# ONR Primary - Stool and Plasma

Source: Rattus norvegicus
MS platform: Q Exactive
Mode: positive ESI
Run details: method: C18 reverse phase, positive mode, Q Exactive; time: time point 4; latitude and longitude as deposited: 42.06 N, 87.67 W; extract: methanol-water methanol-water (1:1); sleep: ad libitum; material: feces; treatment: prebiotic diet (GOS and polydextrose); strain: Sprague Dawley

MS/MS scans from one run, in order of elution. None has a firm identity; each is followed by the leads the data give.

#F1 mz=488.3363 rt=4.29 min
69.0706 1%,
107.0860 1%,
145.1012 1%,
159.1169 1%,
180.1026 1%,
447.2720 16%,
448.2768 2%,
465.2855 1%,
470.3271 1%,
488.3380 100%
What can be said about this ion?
Tentative composition C29H46NO5+. This ion alone may not settle the call.

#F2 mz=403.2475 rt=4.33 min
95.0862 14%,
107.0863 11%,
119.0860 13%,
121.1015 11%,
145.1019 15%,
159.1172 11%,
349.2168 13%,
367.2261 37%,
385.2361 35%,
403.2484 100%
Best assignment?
Likely formula C24H34O5 ([M+H]+, ion C24H35O5+). Class: Steroids and steroid derivatives. (p = 0.73).
Annotated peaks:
95.0862 C7H11+
107.0863 C8H11+
119.0860 C9H11+
121.1015 C9H13+
145.1019 C11H13+
159.1172 C12H15+
349.2168 C24H29O2+
403.2484 C24H35O5+ precursor

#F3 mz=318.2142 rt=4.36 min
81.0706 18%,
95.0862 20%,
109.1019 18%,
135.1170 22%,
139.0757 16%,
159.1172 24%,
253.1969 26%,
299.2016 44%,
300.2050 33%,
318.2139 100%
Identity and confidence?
Ion formula C20H29O3+; adduct and structure open. What was isolated is the M+1 isotope of that ion. (p = 0.94)

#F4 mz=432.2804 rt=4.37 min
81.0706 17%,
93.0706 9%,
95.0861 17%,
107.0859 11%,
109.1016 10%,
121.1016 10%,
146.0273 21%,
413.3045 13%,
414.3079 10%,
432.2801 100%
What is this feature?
Tentative composition C24H40NaO5+. What was isolated is the M+1 isotope of that ion. (p = 0.55)

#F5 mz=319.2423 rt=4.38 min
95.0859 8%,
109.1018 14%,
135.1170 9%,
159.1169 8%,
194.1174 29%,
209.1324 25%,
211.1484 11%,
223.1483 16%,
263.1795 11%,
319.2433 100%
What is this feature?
Tentative composition C24H31+. A better scan would help confirm this. (p = 0.75).
Annotated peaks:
95.0859 C7H11+
109.1018 C8H13+
135.1170 C10H15+
159.1169 C12H15+
209.1324 C16H17+
211.1484 C16H19+
223.1483 C17H19+
263.1795 C20H23+
319.2433 C24H31+ precursor

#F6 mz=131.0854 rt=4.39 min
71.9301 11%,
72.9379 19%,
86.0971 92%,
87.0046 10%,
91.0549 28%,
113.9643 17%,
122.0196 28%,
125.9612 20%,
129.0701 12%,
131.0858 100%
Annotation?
By mass alone: 129.0701 C10H9+, 91.0549 C7H7+.

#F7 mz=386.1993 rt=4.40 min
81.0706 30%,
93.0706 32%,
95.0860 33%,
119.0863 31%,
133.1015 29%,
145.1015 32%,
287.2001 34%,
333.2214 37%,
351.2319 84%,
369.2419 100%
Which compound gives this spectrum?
By mass alone: 145.1015 C11H13+, 133.1015 C10H13+, 119.0863 C9H11+, 95.0860 C7H11+, 93.0706 C7H9+, 81.0706 C6H9+.

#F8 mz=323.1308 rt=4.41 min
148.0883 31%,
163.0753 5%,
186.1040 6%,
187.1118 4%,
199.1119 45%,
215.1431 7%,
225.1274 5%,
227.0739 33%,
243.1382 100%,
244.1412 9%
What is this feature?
Tentative formulas, best first: C17H23O4S+ (83% of fragment height).

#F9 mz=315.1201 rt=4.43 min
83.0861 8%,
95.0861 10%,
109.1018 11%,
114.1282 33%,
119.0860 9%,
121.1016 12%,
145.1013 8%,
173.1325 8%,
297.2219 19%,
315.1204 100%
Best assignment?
Tentative composition C16H20NaO5+. This ion alone may not settle the call.

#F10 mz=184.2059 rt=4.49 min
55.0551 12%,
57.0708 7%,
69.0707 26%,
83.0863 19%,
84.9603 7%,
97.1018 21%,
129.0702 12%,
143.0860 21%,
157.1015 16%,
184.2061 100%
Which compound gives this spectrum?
Likely formula C12H25N ([M+H]+, ion C12H26N+). (p = 0.81).
Annotated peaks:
55.0551 C4H7+
57.0708 C4H9+
69.0707 C5H9+
83.0863 C6H11+
97.1018 C7H13+
184.2061 C12H26N+ precursor
Structure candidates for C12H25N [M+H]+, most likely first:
0.30 2-hexyl-6-methylpiperidine, CCCCCCC1CCCC(C)N1
0.06 cyclododecanamine, NC1CCCCCCCCCCC1
0.03 dodec-11-en-1-amine, C=CCCCCCCCCCCN
0.03 N-methylundec-2-en-1-amine, CCCCCCCCC=CCNC
0.58 not listed

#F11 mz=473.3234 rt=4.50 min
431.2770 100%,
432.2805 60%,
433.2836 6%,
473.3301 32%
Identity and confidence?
Tentative composition C27H46NaO5+. (p = 0.54).
Annotated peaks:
431.2770 C24H40NaO5+
473.3301 C27H46NaO5+ precursor
Structure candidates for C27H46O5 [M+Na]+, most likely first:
0.30 CC(C)OC(=O)CCC(C)C1CCC2C3C(O)C(O)C4CC(O)CCC4(C)C3CCC12C
0.04 CCCOC(=O)CCC(C)C1CCC2C3C(O)CC4CC(O)CCC4(C)C3CC(O)C12C
0.03 CC(C)OC1CC2CC(O)CCC2(C)C2CC(O)C3(C)C(C(C)CCC(=O)O)CCC3C12
0.03 CC(C)OC(=O)CCC(C)C1CCC2C3C(O)CC4CC(O)CCC4(C)C3CC(O)C12C
0.60 not listed

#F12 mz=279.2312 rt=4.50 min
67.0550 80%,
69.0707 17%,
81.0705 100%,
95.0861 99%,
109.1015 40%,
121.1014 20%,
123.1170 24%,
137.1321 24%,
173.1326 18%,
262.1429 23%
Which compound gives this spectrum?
By mass alone: 123.1170 C9H15+, 121.1014 C9H13+, 109.1015 C8H13+, 95.0861 C7H11+, 81.0705 C6H9+.

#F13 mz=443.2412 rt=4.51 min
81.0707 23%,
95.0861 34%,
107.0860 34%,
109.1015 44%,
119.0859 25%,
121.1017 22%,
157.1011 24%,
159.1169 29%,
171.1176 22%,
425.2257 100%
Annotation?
By mass alone: 171.1176 C13H15+, 159.1169 C12H15+, 157.1011 C12H13+, 121.1017 C9H13+, 119.0859 C9H11+, 109.1015 C8H13+, 107.0860 C8H11+, 95.0861 C7H11+.

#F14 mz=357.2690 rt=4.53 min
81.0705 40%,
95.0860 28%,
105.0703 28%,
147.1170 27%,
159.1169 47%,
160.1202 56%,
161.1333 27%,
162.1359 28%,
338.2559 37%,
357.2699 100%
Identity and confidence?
By mass alone: 147.1170 C11H15+, 105.0703 C8H9+, 95.0860 C7H11+, 81.0705 C6H9+.

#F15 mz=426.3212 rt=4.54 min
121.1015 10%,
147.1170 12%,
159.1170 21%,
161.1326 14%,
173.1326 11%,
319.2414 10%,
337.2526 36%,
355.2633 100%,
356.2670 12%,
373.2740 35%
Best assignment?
[M+NH4]+ of C24H40O5, probably Muricholic acid, CC(CCC(=O)O)C1CCC2C3C(O)C(O)C4CC(O)CCC4(C)C3CCC12C. Class: Steroids and steroid derivatives. (p = 0.73).
Annotated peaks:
121.1015 C9H13+
147.1170 C11H15+
159.1170 C12H15+
161.1326 C12H17+
173.1326 C13H17+
337.2526 C24H33O+
355.2633 C24H35O2+
373.2740 C24H37O3+
Structure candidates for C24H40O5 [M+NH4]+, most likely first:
0.73 Muricholic acid, CC(CCC(=O)O)C1CCC2C3C(O)C(O)C4CC(O)CCC4(C)C3CCC12C
0.05 CC(CCC(=O)O)C1CCC2C3C(O)CC4CC(O)CCC4(C)C3C(O)CC12C
0.22 not listed

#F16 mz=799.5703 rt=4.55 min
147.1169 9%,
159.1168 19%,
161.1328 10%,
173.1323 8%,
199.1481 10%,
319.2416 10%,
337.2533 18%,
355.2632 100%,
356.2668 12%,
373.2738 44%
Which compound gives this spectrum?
By mass alone: 173.1323 C13H17+, 161.1328 C12H17+, 159.1168 C12H15+, 147.1169 C11H15+.

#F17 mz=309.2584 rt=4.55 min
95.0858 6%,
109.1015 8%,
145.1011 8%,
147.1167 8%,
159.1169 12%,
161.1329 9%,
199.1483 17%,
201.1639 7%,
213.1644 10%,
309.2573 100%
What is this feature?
Tentative formulas, best first: C23H33+ (95% of fragment height). Assuming C23H33+: main product ions: 213.1644 C16H21+, 201.1639 C15H21+, 199.1483 C15H19+, 161.1329 C12H17+, 159.1169 C12H15+, 147.1167 C11H15+, 145.1011 C11H13+, 109.1015 C8H13+, 95.0858 C7H11+.

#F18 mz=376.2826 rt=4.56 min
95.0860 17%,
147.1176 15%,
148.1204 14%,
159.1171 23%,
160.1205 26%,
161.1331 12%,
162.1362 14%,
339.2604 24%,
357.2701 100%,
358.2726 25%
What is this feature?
Tentative composition C23H38NO3+. Some main peaks are unassigned, so the spectrum may be mixed.

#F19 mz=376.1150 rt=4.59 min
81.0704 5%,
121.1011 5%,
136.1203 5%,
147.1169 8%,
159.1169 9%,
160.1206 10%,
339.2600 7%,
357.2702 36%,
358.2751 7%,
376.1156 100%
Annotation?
Ion formula C20H19NNaO5+; adduct and structure open. This ion alone may not settle the call.

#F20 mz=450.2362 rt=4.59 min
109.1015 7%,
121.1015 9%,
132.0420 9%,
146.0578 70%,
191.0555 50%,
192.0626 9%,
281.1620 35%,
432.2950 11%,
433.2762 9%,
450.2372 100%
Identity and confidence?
By mass alone: 121.1015 C9H13+, 109.1015 C8H13+.

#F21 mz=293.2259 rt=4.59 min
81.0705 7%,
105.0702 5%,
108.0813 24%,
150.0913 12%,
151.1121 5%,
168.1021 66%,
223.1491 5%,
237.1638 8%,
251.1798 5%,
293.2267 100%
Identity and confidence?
Ion formula C22H29+; adduct and structure open. This ion alone may not settle the call. Some main peaks are unassigned, so the spectrum may be mixed.

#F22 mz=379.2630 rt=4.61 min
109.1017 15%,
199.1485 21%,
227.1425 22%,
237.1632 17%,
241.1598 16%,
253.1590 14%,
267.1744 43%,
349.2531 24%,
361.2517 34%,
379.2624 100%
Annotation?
Mass differences fit CH2O to 349.2531. By mass alone: 109.1017 C8H13+.

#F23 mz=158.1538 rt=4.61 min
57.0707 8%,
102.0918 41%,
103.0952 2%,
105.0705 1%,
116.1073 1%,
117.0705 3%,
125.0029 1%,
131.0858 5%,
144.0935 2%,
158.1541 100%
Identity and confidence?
Likely formula C9H19NO ([M+H]+, ion C9H20NO+). A better scan would help confirm this. (p = 0.79).
Annotated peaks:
57.0707 C4H9+
102.0918 C5H12NO+
158.1541 C9H20NO+ precursor

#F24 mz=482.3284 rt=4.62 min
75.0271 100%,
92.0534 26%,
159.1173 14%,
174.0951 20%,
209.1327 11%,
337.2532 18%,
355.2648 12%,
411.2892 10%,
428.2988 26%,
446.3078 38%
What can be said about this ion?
[M+H]+ of C27H47NO4S; a weak lead is CSCCNC(=O)CCC(C)C1CCC2C3C(O)CC4CC(O)CCC4(C)C3CC(O)C12C or something close to it. Class: Steroids and steroid derivatives. (p = 0.52).
Annotated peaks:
75.0271 C3H7S+
92.0534 C3H10NS+
159.1173 C12H15+
174.0951 C8H16NOS+
209.1327 C16H17+
337.2532 C24H33O+
355.2648 C24H35O2+
428.2988 C27H42NOS+
Structure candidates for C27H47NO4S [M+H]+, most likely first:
0.35 CSCCNC(=O)CCC(C)C1CCC2C3C(O)CC4CC(O)CCC4(C)C3CC(O)C12C
0.14 CSCCNC(=O)CCC(C)C1CCC2C3C(O)C(O)C4CC(O)CCC4(C)C3CCC12C
0.03 CSCCNC(=O)CCC(C)C1C(O)CC2C3C(O)CC4CC(O)CCC4(C)C3CCC21C (in silico)
0.48 not listed

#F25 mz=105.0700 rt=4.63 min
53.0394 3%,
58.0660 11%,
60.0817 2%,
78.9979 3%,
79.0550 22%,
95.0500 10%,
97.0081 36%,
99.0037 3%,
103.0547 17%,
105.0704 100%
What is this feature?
Ion formula C8H9+; adduct and structure open.

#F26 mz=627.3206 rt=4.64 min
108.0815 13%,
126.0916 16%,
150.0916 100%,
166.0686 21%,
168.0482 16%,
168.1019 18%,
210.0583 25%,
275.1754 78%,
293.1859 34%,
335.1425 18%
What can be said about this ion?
Tentative composition C33H47N4O6S+. (p = 0.81).
Annotated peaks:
108.0815 C7H10N+
126.0916 C7H12NO+
150.0916 C9H12NO+
166.0686 C9H12NS+
168.0482 C8H10NOS+
168.1019 C9H14NO2+
210.0583 C10H12NO2S+
275.1754 C16H23N2O2+
293.1859 C16H25N2O3+

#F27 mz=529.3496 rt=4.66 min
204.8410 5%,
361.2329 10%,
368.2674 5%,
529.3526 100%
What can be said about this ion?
Tentative composition C30H50NaO6+. A better scan would help confirm this.

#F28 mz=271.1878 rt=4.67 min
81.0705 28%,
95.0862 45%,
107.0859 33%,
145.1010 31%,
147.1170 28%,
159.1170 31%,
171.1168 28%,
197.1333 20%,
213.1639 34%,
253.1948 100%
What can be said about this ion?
Not annotated.

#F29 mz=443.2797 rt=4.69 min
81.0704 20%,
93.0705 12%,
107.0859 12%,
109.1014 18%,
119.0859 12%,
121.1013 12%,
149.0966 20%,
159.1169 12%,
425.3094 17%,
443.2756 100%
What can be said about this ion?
By mass alone: 159.1169 C12H15+, 149.0966 C10H13O+, 121.1013 C9H13+, 119.0859 C9H11+, 109.1014 C8H13+, 107.0859 C8H11+, 93.0705 C7H9+, 81.0704 C6H9+. Tentative formulas, best first: C27H39O5+ (68% of fragment height); C28H35N4O+ (73% of fragment height).

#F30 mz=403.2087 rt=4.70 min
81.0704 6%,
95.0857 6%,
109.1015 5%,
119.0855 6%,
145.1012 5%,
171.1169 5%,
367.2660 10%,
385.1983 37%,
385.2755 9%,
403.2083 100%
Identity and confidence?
Likely formula C21H32O6 ([M+Na]+, ion C21H32NaO6+). (p = 0.73).
Annotated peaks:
81.0704 C6H9+
95.0857 C7H11+
109.1015 C8H13+
119.0855 C9H11+
145.1012 C11H13+
171.1169 C13H15+
385.1983 C21H30NaO5+
403.2083 C21H32NaO6+ precursor
